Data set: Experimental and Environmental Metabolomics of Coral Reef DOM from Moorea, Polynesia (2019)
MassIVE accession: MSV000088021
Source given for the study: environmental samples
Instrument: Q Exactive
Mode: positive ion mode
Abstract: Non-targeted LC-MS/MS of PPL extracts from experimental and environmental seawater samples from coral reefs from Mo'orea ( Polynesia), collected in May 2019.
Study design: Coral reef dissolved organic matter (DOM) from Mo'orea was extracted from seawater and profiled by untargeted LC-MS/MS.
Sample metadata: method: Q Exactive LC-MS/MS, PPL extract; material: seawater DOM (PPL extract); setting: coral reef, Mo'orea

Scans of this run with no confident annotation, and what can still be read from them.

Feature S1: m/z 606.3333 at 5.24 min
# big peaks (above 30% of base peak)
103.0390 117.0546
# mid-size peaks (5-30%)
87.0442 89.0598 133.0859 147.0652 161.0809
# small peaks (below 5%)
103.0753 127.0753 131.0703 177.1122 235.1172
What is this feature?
[M+NH4]+ of C25H48O15, probably COC(=O)COCCOCCOCCOCCOCCOCCOCCOCCOCCOCCOCC(=O)O. Likely class: Carboxylic acids and derivatives.
Annotated peaks: 87.0442: C4H7O2+; 89.0598: C4H9O2+; 103.0390: C4H7O3+; 103.0753: C5H11O2+; 117.0546: C5H9O3+ (piece *CCOCC(=O)OC); 127.0753: C7H11O2+; 133.0859: C6H13O3+; 147.0652: C6H11O4+; 161.0809: C7H13O4+ (piece *CCOCCOCC(=O)OC)
Ranked candidates for C25H48O15 [M+NH4]+: COC(=O)COCCOCCOCCOCCOCCOCCOCCOCCOCCOCCOCC(=O)O 71%; something else 29%

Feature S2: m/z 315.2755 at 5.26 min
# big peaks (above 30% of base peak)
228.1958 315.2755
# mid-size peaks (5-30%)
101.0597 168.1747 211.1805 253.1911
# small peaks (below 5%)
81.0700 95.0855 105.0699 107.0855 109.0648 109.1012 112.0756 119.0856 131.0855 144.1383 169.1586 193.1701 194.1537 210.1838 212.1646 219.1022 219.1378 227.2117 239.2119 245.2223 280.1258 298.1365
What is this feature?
By mass alone: 168.1747 C11H22N+, 144.1383 C8H18NO+, 112.0756 C6H10NO+, 109.1012 C8H13+, 107.0855 C8H11+, 105.0699 C8H9+, 101.0597 C5H9O2+, 95.0855 C7H11+, 81.0700 C6H9+. Tentative formulas, best first: C16H35N4O2+ (score 0.22, explains 80%).

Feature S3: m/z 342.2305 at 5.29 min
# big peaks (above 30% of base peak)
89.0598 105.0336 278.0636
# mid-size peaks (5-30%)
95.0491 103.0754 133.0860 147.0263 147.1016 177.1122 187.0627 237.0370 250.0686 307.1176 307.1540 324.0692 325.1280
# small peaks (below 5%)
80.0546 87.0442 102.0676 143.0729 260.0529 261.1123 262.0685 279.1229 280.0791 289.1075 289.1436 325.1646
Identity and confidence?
By mass alone: 133.0860 C6H13O3+, 103.0754 C5H11O2+, 95.0491 C6H7O+, 89.0598 C4H9O2+. Commonly read as 133.0860 (polyethylene glycol unit), 89.0598 (polyethylene glycol unit), though other structures fit.

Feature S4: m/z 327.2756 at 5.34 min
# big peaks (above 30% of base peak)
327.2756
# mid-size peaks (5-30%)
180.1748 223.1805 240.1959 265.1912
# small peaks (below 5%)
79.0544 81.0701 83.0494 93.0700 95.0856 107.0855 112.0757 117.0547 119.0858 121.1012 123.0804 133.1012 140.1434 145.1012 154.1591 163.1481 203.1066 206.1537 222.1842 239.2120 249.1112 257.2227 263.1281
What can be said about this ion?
By mass alone: 163.1481 C12H19+, 154.1591 C10H20N+, 140.1434 C9H18N+, 133.1012 C10H13+, 123.0804 C8H11O+, 121.1012 C9H13+, 119.0858 C9H11+, 117.0547 C5H9O3+, 112.0757 C6H10NO+, 107.0855 C8H11+, 95.0856 C7H11+, 93.0700 C7H9+, 83.0494 C5H7O+, 81.0701 C6H9+, 79.0544 C6H7+. Tentative formulas, best first: C17H35N4O2+ (score 0.23, explains 81%).

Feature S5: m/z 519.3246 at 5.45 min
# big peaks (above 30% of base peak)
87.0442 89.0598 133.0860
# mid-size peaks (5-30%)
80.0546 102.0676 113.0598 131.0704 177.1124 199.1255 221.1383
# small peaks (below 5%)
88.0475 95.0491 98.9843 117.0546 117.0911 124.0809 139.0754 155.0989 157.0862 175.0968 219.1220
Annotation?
By mass alone: 133.0860 C6H13O3+, 131.0704 C6H11O3+, 113.0598 C6H9O2+, 89.0598 C4H9O2+, 87.0442 C4H7O2+. Commonly read as 133.0860 (polyethylene glycol unit), 89.0598 (polyethylene glycol unit), though other structures fit.

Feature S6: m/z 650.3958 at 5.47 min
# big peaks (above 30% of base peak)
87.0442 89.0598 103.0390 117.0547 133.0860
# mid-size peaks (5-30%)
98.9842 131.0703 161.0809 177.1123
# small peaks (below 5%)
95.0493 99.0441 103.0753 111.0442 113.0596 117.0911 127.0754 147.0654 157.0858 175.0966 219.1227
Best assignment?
Tentatively CC(=O)OCCOCCOCCOCCOCCOCCOCCOCCOCCOCCOCCOCCOCCO (C28H56O15, [M+NH4]+). Likely class: Carboxylic acids and derivatives.
Annotated peaks: 87.0442: C4H7O2+; 89.0598: C4H9O2+; 103.0390: C4H7O3+; 103.0753: C5H11O2+; 117.0547: C5H9O3+; 127.0754: C7H11O2+; 131.0703: C6H11O3+; 133.0860: C6H13O3+; 147.0654: C6H11O4+; 161.0809: C7H13O4+; 177.1123: C8H17O4+
Ranked candidates for C28H56O15 [M+NH4]+: CC(=O)OCCOCCOCCOCCOCCOCCOCCOCCOCCOCCOCCOCCOCCO 69%; something else 31%

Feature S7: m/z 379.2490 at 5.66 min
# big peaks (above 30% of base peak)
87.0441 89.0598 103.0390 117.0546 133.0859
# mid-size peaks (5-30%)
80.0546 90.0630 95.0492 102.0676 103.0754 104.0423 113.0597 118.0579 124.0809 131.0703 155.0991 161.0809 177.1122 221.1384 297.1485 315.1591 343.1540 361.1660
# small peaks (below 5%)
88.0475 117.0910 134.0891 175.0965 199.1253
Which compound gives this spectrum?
Tentative composition C22H35O5+.
Annotated peaks: 87.0441: C4H7O2+; 95.0492: C6H7O+; 103.0390: C4H7O3+; 103.0754: C5H11O2+; 113.0597: C6H9O2+; 117.0546: C5H9O3+; 117.0910: C6H13O2+; 131.0703: C6H11O3+; 161.0809: C7H13O4+

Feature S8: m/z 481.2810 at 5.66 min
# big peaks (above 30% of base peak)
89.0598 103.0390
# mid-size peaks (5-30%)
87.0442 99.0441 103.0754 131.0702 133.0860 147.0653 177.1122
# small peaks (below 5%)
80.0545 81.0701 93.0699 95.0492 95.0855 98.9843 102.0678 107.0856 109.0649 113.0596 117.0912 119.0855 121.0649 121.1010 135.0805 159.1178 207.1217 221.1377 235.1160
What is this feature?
By mass alone: 147.0653 C6H11O4+, 133.0860 C6H13O3+, 131.0702 C6H11O3+, 103.0754 C5H11O2+, 103.0390 C4H7O3+, 99.0441 C5H7O2+, 89.0598 C4H9O2+, 87.0442 C4H7O2+. Commonly read as 133.0860 (polyethylene glycol unit), 89.0598 (polyethylene glycol unit), though other structures fit. Tentative formulas, best first: C26H41O8+ (score 0.12, explains 91%).

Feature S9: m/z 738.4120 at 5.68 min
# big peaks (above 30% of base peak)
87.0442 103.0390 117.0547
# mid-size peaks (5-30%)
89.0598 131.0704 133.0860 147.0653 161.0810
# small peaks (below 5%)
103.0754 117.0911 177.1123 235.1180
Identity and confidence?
Tentatively COC(=O)COCCOCCOCCOCCOCCOCCOCCOCCOCCOCCOCCOCCOCCOCC(=O)O (C31H60O18, [M+NH4]+). Likely class: Carboxylic acids and derivatives.
Annotated peaks: 87.0442: C4H7O2+; 89.0598: C4H9O2+; 103.0390: C4H7O3+; 103.0754: C5H11O2+; 117.0547: C5H9O3+; 131.0704: C6H11O3+; 133.0860: C6H13O3+; 147.0653: C6H11O4+; 161.0810: C7H13O4+
Ranked candidates for C31H60O18 [M+NH4]+: COC(=O)COCCOCCOCCOCCOCCOCCOCCOCCOCCOCCOCCOCCOCCOCC(=O)O 54%; something else 46%

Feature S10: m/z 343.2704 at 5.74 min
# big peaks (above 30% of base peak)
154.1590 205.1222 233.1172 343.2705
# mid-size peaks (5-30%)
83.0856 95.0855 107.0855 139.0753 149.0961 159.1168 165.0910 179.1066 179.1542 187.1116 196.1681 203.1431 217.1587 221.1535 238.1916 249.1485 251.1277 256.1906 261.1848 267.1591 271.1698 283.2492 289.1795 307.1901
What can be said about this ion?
Mass differences fit C2H4O2 to 283.2492. By mass alone: 154.1590 C10H20N+, 149.0961 C10H13O+, 107.0855 C8H11+, 95.0855 C7H11+, 83.0856 C6H11+.

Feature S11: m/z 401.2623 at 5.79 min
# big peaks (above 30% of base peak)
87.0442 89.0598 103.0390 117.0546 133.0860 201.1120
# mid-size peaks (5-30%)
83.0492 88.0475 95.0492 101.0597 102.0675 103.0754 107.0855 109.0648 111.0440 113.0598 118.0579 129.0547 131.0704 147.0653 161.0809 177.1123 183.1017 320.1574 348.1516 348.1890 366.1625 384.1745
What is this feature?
By mass alone: 161.0809 C7H13O4+, 147.0653 C6H11O4+, 133.0860 C6H13O3+, 131.0704 C6H11O3+, 129.0547 C6H9O3+, 117.0546 C5H9O3+, 113.0598 C6H9O2+, 111.0440 C6H7O2+, 109.0648 C7H9O+, 107.0855 C8H11+, 103.0754 C5H11O2+, 103.0390 C4H7O3+, 101.0597 C5H9O2+, 95.0492 C6H7O+, 89.0598 C4H9O2+, 87.0442 C4H7O2+, 83.0492 C5H7O+. Commonly read as 133.0860 (polyethylene glycol unit), 89.0598 (polyethylene glycol unit), though other structures fit.

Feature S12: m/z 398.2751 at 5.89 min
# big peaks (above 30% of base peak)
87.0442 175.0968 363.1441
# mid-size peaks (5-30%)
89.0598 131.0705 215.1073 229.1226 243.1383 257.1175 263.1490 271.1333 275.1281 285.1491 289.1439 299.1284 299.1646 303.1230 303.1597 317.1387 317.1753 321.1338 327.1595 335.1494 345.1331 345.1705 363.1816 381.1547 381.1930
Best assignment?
Likely formula C18H36O8 ([M+NH4]+, ion C18H40NO8+). Much of the strong signal is not assigned to this ion.

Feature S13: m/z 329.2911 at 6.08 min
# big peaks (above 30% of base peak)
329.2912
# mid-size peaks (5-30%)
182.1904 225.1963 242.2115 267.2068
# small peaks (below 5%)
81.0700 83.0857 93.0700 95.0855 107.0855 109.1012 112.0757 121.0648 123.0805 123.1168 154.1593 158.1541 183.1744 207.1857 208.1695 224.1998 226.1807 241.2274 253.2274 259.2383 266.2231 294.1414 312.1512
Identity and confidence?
By mass alone: 158.1541 C9H20NO+, 112.0757 C6H10NO+, 109.1012 C8H13+, 95.0855 C7H11+, 81.0700 C6H9+. Tentative formulas, best first: C17H37N4O2+ (score 0.31, explains 83%).

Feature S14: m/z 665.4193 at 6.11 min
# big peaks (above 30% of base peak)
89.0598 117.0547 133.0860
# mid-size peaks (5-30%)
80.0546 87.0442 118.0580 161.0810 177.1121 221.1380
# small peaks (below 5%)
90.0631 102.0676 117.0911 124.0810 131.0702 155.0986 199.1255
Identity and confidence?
By mass alone: 161.0810 C7H13O4+, 133.0860 C6H13O3+, 117.0547 C5H9O3+, 89.0598 C4H9O2+, 87.0442 C4H7O2+. Commonly read as 133.0860 (polyethylene glycol unit), 89.0598 (polyethylene glycol unit), though other structures fit.

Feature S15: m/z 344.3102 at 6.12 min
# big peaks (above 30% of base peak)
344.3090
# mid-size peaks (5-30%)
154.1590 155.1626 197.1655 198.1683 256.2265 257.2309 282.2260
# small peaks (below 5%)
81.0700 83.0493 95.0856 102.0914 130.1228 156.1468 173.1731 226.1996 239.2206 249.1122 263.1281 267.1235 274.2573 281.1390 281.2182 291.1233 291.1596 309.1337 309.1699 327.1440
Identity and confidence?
By mass alone: 154.1590 C10H20N+, 130.1228 C7H16NO+, 102.0914 C5H12NO+, 95.0856 C7H11+, 83.0493 C5H7O+, 81.0700 C6H9+.
